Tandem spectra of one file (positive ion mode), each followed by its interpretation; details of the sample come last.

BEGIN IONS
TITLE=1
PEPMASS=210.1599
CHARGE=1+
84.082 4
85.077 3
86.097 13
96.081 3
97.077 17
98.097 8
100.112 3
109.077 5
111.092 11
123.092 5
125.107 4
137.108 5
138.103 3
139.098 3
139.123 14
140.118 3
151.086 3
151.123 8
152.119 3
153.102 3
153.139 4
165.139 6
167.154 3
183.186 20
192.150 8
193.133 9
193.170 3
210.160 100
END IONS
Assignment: Losses from the precursor: H2O to 192.150, HNCO to 167.154, CH3NO to 165.139, C3H9N to 151.086. By mass alone: 152.119 C8H14N3+, 151.123 C9H15N2+, 140.118 C7H14N3+, 139.123 C8H15N2+, 138.103 C7H12N3+, 137.108 C8H13N2+, 123.092 C7H11N2+, 111.092 C6H11N2+, 109.077 C6H9N2+, 100.112 C6H14N+, 98.097 C6H12N+, 97.077 C5H9N2+, 96.081 C6H10N+, 86.097 C5H12N+, 85.077 C4H9N2+, 84.082 C5H10N+. Often a marker: 86.097 (leucine or isoleucine immonium), 84.082 (lysine or pipecolate immonium); isomers are possible. Retention time: 0.3 min.

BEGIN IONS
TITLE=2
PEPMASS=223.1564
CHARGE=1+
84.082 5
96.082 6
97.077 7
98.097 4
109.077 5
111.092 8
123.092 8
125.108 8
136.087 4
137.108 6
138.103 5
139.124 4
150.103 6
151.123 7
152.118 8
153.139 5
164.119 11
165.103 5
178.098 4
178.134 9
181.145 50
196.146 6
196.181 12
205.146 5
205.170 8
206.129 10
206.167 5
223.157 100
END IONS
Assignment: Ion formula probably C11H19N4O+. (p = 0.69). Retention time: 0.3 min.
Peak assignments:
  84.082: C5H10N+
  96.082: C6H10N+
  97.077: C5H9N2+
  98.097: C6H12N+
  109.077: C6H9N2+
  111.092: C6H11N2+
  123.092: C7H11N2+
  125.108: C7H13N2+ loss of C4H6N2O
  136.087: C7H10N3+ loss of C4H9NO
  137.108: C8H13N2+ loss of C3H6N2O
  138.103: C7H12N3+ loss of C4H7NO
  139.124: C8H15N2+ loss of C3H4N2O
  150.103: C8H12N3+ loss of C3H7NO
  151.123: C9H15N2+ loss of C2H4N2O
  152.118: C8H14N3+ loss of C3H5NO
  153.139: C9H17N2+ loss of C2H2N2O
  164.119: C9H14N3+ loss of C2H5NO
  165.103: C9H13N2O+ loss of C2H6N2
  178.098: C9H12N3O+ loss of C2H7N
  178.134: C10H16N3+ loss of CH3NO
  181.145: C9H17N4+ loss of C2H2O
  196.146: C10H18N3O+ loss of HCN
  205.146: C11H17N4+ loss of H2O
  206.129: C11H16N3O+ loss of NH3
  223.157: C11H19N4O+ precursor

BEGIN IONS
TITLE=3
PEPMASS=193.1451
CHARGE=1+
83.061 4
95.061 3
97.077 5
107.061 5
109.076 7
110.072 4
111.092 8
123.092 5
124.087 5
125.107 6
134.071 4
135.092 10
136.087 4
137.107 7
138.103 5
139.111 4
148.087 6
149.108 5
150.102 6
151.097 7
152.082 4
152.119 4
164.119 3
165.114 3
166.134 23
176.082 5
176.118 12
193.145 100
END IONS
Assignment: Ion formula probably C10H17N4+. The call may need more than this one scan. (p = 0.84). Retention time: 0.4 min.
Peak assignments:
  83.061: C4H7N2+
  95.061: C5H7N2+ loss of C5H10N2
  97.077: C5H9N2+ loss of C5H8N2
  107.061: C6H7N2+ loss of C4H10N2
  109.076: C6H9N2+ loss of C4H8N2
  110.072: C5H8N3+ loss of C5H9N
  111.092: C6H11N2+ loss of C4H6N2
  123.092: C7H11N2+ loss of C3H6N2
  124.087: C6H10N3+ loss of C4H7N
  125.107: C7H13N2+ loss of C3H4N2
  134.071: C7H8N3+ loss of C3H9N
  135.092: C8H11N2+ loss of C2H6N2
  136.087: C7H10N3+ loss of C3H7N
  137.107: C8H13N2+ loss of C2H4N2
  138.103: C7H12N3+ loss of C3H5N
  148.087: C8H10N3+ loss of C2H7N
  149.108: C9H13N2+ loss of CH4N2
  150.102: C8H12N3+ loss of C2H5N
  152.119: C8H14N3+ loss of C2H3N
  164.119: C9H14N3+ loss of CH3N
  165.114: C8H13N4+ loss of C2H4
  166.134: C9H16N3+ loss of HCN
  193.145: C10H17N4+ precursor

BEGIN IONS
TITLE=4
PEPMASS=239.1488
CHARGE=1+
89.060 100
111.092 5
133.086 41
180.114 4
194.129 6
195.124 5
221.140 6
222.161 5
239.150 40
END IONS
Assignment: Tentatively pentaethylene glycol, OCCOCCOCCOCCOCCO or a related isomer (C10H22O6, [M+H]+). Class: Organooxygen compounds. (p = 0.60). Retention time: 0.7 min.
Peak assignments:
  89.060: C4H9O2+
  133.086: C6H13O3+
  195.124: C8H19O5+ loss of C2H4O
  221.140: C10H21O5+ loss of H2O
  239.150: C10H23O6+ precursor
Chance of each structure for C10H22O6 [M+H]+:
  pentaethylene glycol, OCCOCCOCCOCCOCCO: 0.47
  something else: 0.53

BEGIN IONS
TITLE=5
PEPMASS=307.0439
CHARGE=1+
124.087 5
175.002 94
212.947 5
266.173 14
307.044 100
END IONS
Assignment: Losses from the precursor: C5H8O4 to 175.002. By mass alone: 124.087 C6H10N3+. Tentative formulas, best first: C8H12N4O7P+, score 0.11. Retention time: 0.7 min.

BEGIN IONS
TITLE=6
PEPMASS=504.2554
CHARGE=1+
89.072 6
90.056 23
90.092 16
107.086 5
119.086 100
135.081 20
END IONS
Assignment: Tentative formulas, best first: C22H38N3O10+, score 0.59. Top candidate: [M+H]+ of C22H37N3O10. If C22H38N3O10+: assigned ions: 135.081 C9H11O+, 119.086 C9H11+, 107.086 C8H11+, 90.092 C4H12NO+, 90.056 C3H8NO2+, 89.072 C3H9N2O+. Retention time: 0.8 min.

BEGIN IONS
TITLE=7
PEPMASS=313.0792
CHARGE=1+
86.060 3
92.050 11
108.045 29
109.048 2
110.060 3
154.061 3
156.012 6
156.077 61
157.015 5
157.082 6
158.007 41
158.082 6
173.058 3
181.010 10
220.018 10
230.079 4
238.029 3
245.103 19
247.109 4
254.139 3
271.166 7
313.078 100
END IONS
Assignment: By mass alone: 158.082 C7H12NO3+, 156.077 C6H10N3O2+, 108.045 C6H6NO+, 92.050 C6H6N+. Retention time: 0.8 min.

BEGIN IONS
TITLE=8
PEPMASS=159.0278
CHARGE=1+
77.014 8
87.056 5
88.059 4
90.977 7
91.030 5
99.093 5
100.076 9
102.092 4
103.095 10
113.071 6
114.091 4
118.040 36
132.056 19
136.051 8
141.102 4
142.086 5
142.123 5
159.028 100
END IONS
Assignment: By mass alone: 91.030 C5H3N2+. Retention time: 0.9 min.

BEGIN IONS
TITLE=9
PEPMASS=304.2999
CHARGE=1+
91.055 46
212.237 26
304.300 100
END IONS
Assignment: Benzododecinium, CCCCCCCCCCCC[N+](C)(C)Cc1ccccc1 or a close isomer (C21H38N, [M]+). Class: Benzene and substituted derivatives. (p = 0.96). Retention time: 1.0 min.
Peak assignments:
  91.055: C7H7+
  212.237: C14H30N+ loss of C7H8
  304.300: C21H38N+ precursor
Chance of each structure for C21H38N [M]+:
  Benzododecinium, CCCCCCCCCCCC[N+](C)(C)Cc1ccccc1: 0.48
  something else: 0.52

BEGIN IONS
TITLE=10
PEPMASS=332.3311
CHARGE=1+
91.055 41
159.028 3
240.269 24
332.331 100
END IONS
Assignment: Tentatively Benzyl-dimethyl-tetradecylammonium, CCCCCCCCCCCCCC[N+](C)(C)Cc1ccccc1 or a related isomer (C23H42N, [M]+). Class: Benzene and substituted derivatives. (p = 0.58). Retention time: 1.0 min.
Peak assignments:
  91.055: C7H7+
  240.269: C16H34N+ loss of C7H8
  332.331: C23H42N+ precursor
Chance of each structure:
  Benzyl-dimethyl-tetradecylammonium, CCCCCCCCCCCCCC[N+](C)(C)Cc1ccccc1 as [M]+: 0.58
  Piptamine(antibiotic), CCCCCCCCCCCCCCCN(C)Cc1ccccc1 as [M+H]+: 0.04
  N-benzylhexadecan-1-amine, CCCCCCCCCCCCCCCCNCc1ccccc1 as [M+H]+: 0.04
  something else: 0.34

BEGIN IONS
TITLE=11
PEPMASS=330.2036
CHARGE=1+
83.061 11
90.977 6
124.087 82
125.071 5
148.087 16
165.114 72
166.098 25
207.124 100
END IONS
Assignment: By mass alone: 166.098 C8H12N3O+, 125.071 C6H9N2O+, 124.087 C6H10N3+, 83.061 C4H7N2+. Tentative formulas, best first: C16H24N7O+, score 0.14. Retention time: 1.1 min.

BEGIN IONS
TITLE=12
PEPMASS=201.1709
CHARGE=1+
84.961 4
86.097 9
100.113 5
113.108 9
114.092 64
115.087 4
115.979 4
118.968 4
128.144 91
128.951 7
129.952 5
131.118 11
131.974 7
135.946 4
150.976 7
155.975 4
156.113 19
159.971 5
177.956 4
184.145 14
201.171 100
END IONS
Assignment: C9H21N4O+; most likely C9H20N4O as [M+H]+. No structure assigned. (p = 0.76). Retention time: 1.1 min.
Peak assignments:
  86.097: C5H12N+
  100.113: C6H14N+
  113.108: C6H13N2+ loss of C3H8N2O
  114.092: C6H12NO+ loss of C3H9N3
  115.087: C5H11N2O+ loss of C4H10N2
  128.144: C8H18N+ loss of CH3N3O
  131.118: C6H15N2O+ loss of C3H6N2
  156.113: C7H14N3O+ loss of C2H7N
  184.145: C9H18N3O+ loss of NH3
  201.171: C9H21N4O+ precursor

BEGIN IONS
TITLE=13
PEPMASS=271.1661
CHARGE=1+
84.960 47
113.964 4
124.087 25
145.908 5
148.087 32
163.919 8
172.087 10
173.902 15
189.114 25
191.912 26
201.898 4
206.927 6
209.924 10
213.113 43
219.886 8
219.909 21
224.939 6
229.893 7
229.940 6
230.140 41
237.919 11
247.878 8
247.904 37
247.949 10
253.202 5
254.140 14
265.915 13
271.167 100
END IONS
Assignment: Ion formula probably C14H19N6+. Another ion of the same compound would help confirm this. Retention time: 1.1 min.

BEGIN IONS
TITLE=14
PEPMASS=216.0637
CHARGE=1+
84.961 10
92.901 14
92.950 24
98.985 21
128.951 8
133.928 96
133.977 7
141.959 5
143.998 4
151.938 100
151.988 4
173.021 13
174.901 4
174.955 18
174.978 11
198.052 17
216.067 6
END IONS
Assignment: Ion formula probably C10H11NNaO3+. Another ion of the same compound would help confirm this. Some main peaks are unassigned, so the spectrum may be mixed. Retention time: 1.1 min.

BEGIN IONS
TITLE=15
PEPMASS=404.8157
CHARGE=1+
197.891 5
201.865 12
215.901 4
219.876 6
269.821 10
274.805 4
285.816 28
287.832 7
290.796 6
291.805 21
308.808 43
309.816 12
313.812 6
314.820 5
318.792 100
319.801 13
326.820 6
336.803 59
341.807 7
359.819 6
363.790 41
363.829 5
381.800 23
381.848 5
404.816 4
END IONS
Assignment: Likely inorganic or metal-containing ion. (p = 0.80). Retention time: 1.2 min.

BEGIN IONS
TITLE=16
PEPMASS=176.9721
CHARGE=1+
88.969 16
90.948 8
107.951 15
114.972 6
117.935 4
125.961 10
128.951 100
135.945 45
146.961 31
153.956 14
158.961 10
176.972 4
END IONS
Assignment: Likely inorganic or metal-containing ion. (p = 0.80). Retention time: 1.5 min.

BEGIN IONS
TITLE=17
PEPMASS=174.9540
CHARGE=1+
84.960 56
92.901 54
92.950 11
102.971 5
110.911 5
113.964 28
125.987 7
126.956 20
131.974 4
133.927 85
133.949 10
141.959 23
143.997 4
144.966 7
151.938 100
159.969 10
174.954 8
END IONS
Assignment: Likely inorganic or metal-containing ion. (p = 0.80). Retention time: 14.3 min.

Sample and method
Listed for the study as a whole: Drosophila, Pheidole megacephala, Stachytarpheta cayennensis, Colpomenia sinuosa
MS platform: Q Exactive
Method: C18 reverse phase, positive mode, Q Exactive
Material: insect
Extract: methanol-water (4:1)
Latitude and longitude as deposited: 21.64 N, 158.06 W
Title: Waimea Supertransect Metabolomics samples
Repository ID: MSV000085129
